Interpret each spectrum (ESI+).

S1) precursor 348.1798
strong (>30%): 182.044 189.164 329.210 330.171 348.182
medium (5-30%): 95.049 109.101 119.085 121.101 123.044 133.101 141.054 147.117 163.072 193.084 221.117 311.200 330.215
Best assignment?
Fragments with one fitting formula: 141.054 C7H9O3+, 123.044 C7H7O2+, 121.101 C9H13+, 119.085 C9H11+, 109.101 C8H13+. Observed at 3.9 min.

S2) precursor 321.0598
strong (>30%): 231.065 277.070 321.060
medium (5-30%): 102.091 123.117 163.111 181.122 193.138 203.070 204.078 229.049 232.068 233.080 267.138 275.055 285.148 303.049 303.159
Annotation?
Losses from the precursor: H2O to 303.049, CO2 to 277.070. Peaks explained: 277.070 C14H13O6+, 231.065 C13H11O4+. Tentatively alternarian acid, COc1cc(O)c(C(=O)O)c(-c2c(C)cc(C(=O)O)oc2=O)c1 or a related isomer (C15H12O8, [M+H]+). Confidence 0.54. Observed at 3.8 min.
Structure candidates for C15H12O8 [M+H]+, most likely first: 0.10 alternarian acid, COc1cc(O)c(C(=O)O)c(-c2c(C)cc(C(=O)O)oc2=O)c1; 0.05 Alternatain B, COc1cc(O)c(C(=O)O)c(-c2cc(=O)oc(C(=O)O)c2C)c1; 0.85 none of these

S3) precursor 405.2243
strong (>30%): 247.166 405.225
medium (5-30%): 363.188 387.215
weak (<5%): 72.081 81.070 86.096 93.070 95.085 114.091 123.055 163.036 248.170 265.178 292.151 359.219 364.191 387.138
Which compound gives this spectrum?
Losses from the precursor: H2O to 387.215. Assigned ions: 387.215 C21H32NaO5+, 359.219 C20H32NaO4+, 247.166 C14H24NaO2+, 163.036 C7H8NaO3+, 95.085 C7H11+, 93.070 C7H9+. C21H34NaO6+; most likely C21H34O6 as [M+Na]+. No structure assigned. Confidence 0.82. Observed at 3.9 min.
Structure candidates for C21H34O6 [M+Na]+, most likely first: 0.09 BCA 6, CC(CCC(O)C(C)(C)O)C1=CCC(C)(O)C1CC1=C(O)C(O)CCC1=O; 0.05 Bicycloalternarene B, CC(=CCCC(C)(O)C1CC2=C(CCC(O)C2=O)O1)CCC(O)C(C)(C)O; 0.04 Bicycloalternarene A, CC(C)=CCCC(C)(O)C(O)CCC(C)(O)C1CC2=C(CCC(O)C2=O)O1; 0.82 none of these

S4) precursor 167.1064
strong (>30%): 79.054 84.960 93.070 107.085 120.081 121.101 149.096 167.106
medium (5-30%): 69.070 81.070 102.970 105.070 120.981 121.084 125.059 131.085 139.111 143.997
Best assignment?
Losses from the precursor: H2O to 149.096, C3H6 to 125.059, CH2O2 to 121.101, C2H4O2 to 107.085. Fragments with one fitting formula: 149.096 C10H13O+, 121.101 C9H13+, 120.081 C8H10N+, 107.085 C8H11+, 93.070 C7H9+. Observed at 3.8 min.

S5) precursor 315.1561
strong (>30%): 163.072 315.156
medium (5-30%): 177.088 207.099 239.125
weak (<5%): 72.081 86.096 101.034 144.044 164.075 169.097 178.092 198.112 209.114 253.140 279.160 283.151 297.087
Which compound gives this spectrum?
Best ion formula, uncertain: C17H24NaO4+. Another ion of the same compound would help confirm this. Confidence 0.82. Observed at 3.9 min.

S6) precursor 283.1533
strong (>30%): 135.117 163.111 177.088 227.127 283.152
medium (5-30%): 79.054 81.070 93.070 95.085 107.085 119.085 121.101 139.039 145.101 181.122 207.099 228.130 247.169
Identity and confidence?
Losses from the precursor: C6H10O5 to 121.101. Assigned ions: 227.127 C12H19O4+, 163.111 C11H15O+, 145.101 C11H13+, 135.117 C10H15+. Best ion formula, uncertain: C15H23O5+. Confidence 0.77. Observed at 3.8 min.

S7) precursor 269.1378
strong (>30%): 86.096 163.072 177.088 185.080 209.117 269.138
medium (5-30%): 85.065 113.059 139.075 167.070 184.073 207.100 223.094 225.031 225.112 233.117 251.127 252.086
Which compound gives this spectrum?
Losses from the precursor: H2O to 251.127, 2 H2O to 233.117, C2H4O2 to 209.117. Fragments with one fitting formula: 113.059 C6H9O2+, 86.096 C5H12N+, 85.065 C5H9O+. Observed at 3.8 min.

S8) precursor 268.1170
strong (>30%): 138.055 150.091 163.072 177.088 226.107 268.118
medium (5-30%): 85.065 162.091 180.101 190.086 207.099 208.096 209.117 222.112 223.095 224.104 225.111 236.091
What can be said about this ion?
Losses from the precursor: C2H2O to 226.107, HNCO to 225.111, CH2O2 to 222.112, C2H4O2 to 208.096. C13H18NO5+; most likely C13H17NO5 as [M+H]+. No structure assigned. A better scan would help confirm this. Confidence 0.92. Observed at 3.9 min.
Structure candidates for C13H17NO5 [M+H]+, most likely first: 0.08 CC(=O)OCc1ccc(C=O)n1CCCCC(=O)O (in silico); 0.03 CC(=O)OCC(=O)c1cccn1CC(C)OC(C)=O; 0.89 none of these

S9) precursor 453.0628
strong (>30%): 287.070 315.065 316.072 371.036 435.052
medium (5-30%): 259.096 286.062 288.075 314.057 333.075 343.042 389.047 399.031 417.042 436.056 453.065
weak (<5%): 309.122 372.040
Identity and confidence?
Losses from the precursor: H2O to 435.052, 3 H2O to 399.031. Assigned ions: 435.052 C23H15O7S+, 389.047 C22H13O5S+, 343.042 C21H11O3S+, 333.075 C20H13O5+, 315.065 C20H11O4+, 287.070 C19H11O3+. C23H17O8S+; most likely C23H16O8S as [M+H]+. No structure assigned. Confidence 0.77. Observed at 3.9 min.

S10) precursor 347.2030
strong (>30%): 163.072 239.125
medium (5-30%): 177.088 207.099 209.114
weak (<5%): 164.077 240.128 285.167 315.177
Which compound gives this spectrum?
Fragments: 177.088 C7H9N6+, 163.072 C6H7N6+. Tentatively COCNc1nc(N(COC)COC)nc(N(COC)COC)n1 (C13H26N6O5, [M+H]+). Confidence 0.69. Observed at 3.8 min.
Structure candidates for C13H26N6O5 [M+H]+, most likely first: 0.69 COCNc1nc(N(COC)COC)nc(N(COC)COC)n1; 0.31 none of these

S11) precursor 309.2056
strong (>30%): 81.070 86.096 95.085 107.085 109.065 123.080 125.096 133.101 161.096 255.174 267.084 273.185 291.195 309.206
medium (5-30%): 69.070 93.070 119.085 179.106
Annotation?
Losses from the precursor: H2O to 291.195, 2 H2O to 273.185, 3 H2O to 255.174. Fragments with one fitting formula: 133.101 C10H13+, 125.096 C8H13O+, 123.080 C8H11O+, 107.085 C8H11+, 95.085 C7H11+. Observed at 3.9 min.

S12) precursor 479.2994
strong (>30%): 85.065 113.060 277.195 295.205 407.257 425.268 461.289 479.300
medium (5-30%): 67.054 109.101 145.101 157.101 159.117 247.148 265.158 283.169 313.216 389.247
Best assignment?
Losses from the precursor: H2O to 461.289, 3 H2O to 425.268. Main product ions: 113.060 C6H9O2+, 85.065 C5H9O+. C27H43O7+; most likely C27H42O7 as [M+H]+. No structure assigned. Confidence 0.86. Observed at 3.9 min.

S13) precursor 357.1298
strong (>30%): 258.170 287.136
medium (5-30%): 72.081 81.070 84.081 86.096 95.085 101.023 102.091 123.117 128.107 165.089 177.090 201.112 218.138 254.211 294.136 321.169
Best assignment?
Fragments with one fitting formula: 128.107 C7H14NO+, 123.117 C9H15+, 86.096 C5H12N+, 81.070 C6H9+, 72.081 C4H10N+. Observed at 3.8 min.

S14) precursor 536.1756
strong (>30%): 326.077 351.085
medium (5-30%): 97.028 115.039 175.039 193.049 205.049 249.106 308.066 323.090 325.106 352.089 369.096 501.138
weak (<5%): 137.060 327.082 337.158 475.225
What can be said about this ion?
Losses from the precursor: H2O + NH3 to 501.138. Fragment formulas: 501.138 C25H25O11+, 369.096 C20H17O7+. C25H30NO12+; most likely C25H26O12 as [M+NH4]+. No structure assigned. Confidence 0.93. Observed at 3.7 min.

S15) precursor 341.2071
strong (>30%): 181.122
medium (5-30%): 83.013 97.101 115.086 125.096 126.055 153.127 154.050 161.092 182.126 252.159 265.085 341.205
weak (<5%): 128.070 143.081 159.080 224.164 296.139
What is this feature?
Best ion formula, uncertain: C17H29N2O5+. Confidence 0.56. Observed at 3.8 min.

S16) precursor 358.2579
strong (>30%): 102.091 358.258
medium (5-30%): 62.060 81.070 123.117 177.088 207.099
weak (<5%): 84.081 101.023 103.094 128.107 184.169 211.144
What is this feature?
Peaks explained: 123.117 C9H15+, 102.091 C5H12NO+. Best ion formula, uncertain: C19H36NO5+. Confidence 0.61. Observed at 3.9 min.
Structure candidates for C19H35NO5 [M+H]+, most likely first: 0.12 CCCCOC(=O)CCC(=O)OC1CC(C)(C)N(CCO)C(C)(C)C1 (in silico); 0.88 none of these

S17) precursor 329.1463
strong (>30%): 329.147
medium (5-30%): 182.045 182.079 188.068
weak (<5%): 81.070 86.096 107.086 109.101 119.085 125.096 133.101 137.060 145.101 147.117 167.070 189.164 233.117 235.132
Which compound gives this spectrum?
Main product ions: 188.068 C9H11NNaO2+, 182.079 C7H13NNaO3+. Best ion formula, uncertain: C16H22N2NaO4+. Confidence 0.60. Observed at 3.8 min.

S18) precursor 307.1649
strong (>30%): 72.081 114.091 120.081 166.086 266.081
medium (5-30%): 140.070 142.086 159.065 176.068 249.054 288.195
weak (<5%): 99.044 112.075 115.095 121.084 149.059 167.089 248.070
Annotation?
Peaks explained: 166.086 C9H12NO2+, 120.081 C8H10N+. Tentatively Acetyl-valyl-phenylalanine, CC(=O)NC(C(=O)NC(Cc1ccccc1)C(=O)O)C(C)C or a related isomer (C16H22N2O4, [M+H]+). Likely class: Carboxylic acids and derivatives. Confidence 0.55. Observed at 3.8 min.
Structure candidates for C16H22N2O4 [M+H]+, most likely first: 0.55 Acetyl-valyl-phenylalanine, CC(=O)NC(C(=O)NC(Cc1ccccc1)C(=O)O)C(C)C; 0.45 none of these

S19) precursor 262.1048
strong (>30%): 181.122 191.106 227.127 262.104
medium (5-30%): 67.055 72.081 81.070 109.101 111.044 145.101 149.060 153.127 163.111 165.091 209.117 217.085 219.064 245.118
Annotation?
C12H17NNaO4+; most likely C12H17NO4 as [M+Na]+. No structure assigned. A better scan would help confirm this. Confidence 0.71. Observed at 3.7 min.
Structure candidates for C12H17NO4 [M+Na]+, most likely first: 0.14 Dihydroisoflavipucine, Cc1cc2c(c(=O)[nH]1)OC(C(O)CC(C)C)O2; 0.86 none of these

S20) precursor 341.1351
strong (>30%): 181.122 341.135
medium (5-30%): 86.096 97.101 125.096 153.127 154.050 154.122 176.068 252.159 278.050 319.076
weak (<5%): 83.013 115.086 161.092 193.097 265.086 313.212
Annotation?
Fragments with one fitting formula: 154.122 C9H16NO+, 154.050 C7H8NO3+, 153.127 C10H17O+, 125.096 C8H13O+, 97.101 C7H13+. Observed at 3.9 min.

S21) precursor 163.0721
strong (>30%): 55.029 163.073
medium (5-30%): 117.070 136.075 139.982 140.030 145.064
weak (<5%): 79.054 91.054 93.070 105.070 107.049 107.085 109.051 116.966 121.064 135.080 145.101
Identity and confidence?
Fragments with one fitting formula: 109.051 C4H5N4+, 107.085 C8H11+, 93.070 C7H9+, 79.054 C6H7+, 55.029 C2H3N2+. Observed at 3.8 min.

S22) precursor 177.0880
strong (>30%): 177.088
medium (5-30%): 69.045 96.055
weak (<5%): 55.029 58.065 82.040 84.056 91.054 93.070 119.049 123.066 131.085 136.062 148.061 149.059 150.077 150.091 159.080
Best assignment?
Losses from the precursor: HCN to 150.077. Fragments: 148.061 C6H6N5+, 123.066 C5H7N4+, 96.055 C4H6N3+, 69.045 C3H5N2+. Best ion formula, uncertain: C7H9N6+. Confidence 0.81. Observed at 3.8 min.

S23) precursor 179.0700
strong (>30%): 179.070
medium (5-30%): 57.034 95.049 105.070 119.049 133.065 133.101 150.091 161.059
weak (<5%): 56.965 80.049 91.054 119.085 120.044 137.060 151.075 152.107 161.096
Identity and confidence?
Losses from the precursor: H2O to 161.059, CH2O2 to 133.065, C2H4O2 to 119.049, C2H2O3 to 105.070. Main product ions: 161.059 C10H9O2+, 133.065 C9H9O+, 119.049 C8H7O+, 105.070 C8H9+, 95.049 C6H7O+, 57.034 C3H5O+. C10H11O3+; most likely C10H10O3 as [M+H]+. No structure assigned. Confidence 0.86. Observed at 3.7 min.

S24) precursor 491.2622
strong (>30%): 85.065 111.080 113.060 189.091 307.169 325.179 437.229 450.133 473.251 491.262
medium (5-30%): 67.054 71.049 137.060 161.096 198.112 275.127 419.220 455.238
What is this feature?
Losses from the precursor: H2O to 473.251. Main product ions: 473.251 C27H37O7+, 325.179 C21H25O3+, 113.060 C6H9O2+, 85.065 C5H9O+. C27H39O8+; most likely C27H38O8 as [M+H]+. No structure assigned. Confidence 0.83. Observed at 3.9 min.

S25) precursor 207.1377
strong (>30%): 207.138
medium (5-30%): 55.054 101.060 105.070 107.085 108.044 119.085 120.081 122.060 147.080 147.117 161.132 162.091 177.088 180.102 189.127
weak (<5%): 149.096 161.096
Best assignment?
Losses from the precursor: H2O to 189.127, CH2O2 to 161.132, C2H6O to 161.096, C2H4O2 to 147.117. Fragments with one fitting formula: 161.132 C12H17+, 147.117 C11H15+, 107.085 C8H11+, 105.070 C8H9+, 101.060 C5H9O2+. Observed at 4.0 min.

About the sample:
Organism or sample type: Alternaria
Mass spectrometer: Q Exactive
Extract: ethyl acetate
Time: 3 weeks
Material: fungal culture extract
Method: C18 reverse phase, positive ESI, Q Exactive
Title: Chemical and Genetic Fungal Diversity
Repository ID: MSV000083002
